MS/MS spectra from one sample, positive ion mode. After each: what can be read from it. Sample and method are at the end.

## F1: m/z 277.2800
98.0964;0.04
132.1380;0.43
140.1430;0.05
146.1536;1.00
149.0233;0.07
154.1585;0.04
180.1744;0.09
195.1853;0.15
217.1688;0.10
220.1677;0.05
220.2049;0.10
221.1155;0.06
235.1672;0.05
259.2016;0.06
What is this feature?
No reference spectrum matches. No confident formula. It comes off at 5338 s.

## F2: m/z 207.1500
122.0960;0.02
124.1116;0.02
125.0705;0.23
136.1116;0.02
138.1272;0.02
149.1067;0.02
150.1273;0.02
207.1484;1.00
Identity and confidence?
Ion C12H19N2O+, likely [M+H]+ of C12H18N2O; structure open. (p = 0.88). It comes off at 5351 s.
Fragment ions: m/z 122.0960 C8H12N+ (C4H7NO lost); m/z 124.1116 C8H14N+ (C4H5NO lost); m/z 125.0705 C6H9N2O+ (C6H10 lost); m/z 136.1116 C9H14N+ (C3H5NO lost); m/z 138.1272 C9H16N+ (C3H3NO lost); m/z 149.1067 C9H13N2+ (C3H6O lost); m/z 150.1273 C10H16N+ (C2H3NO lost); m/z 207.1484 C12H19N2O+ precursor

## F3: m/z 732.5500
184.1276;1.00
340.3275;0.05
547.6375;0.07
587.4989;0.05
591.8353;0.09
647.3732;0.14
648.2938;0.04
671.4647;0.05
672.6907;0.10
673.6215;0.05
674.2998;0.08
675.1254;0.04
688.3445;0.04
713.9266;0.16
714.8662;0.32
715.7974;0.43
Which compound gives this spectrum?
Best ion formula, uncertain: C40H79NO8P+. Much of the strong signal is not assigned to this ion. It comes off at 5354 s.

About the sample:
Species: Homo sapiens
Mass spectrometer: LTQ Orbitrap Velos
Preparation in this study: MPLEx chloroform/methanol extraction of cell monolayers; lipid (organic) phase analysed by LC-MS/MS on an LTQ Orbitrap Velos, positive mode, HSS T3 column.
Sample: material: primary human airway epithelial cells; treatment: icMERS-CoV infection; time: 36 h; method: lipidomics LC-MS/MS positive mode, HSS T3 column, LTQ Orbitrap Velos
Data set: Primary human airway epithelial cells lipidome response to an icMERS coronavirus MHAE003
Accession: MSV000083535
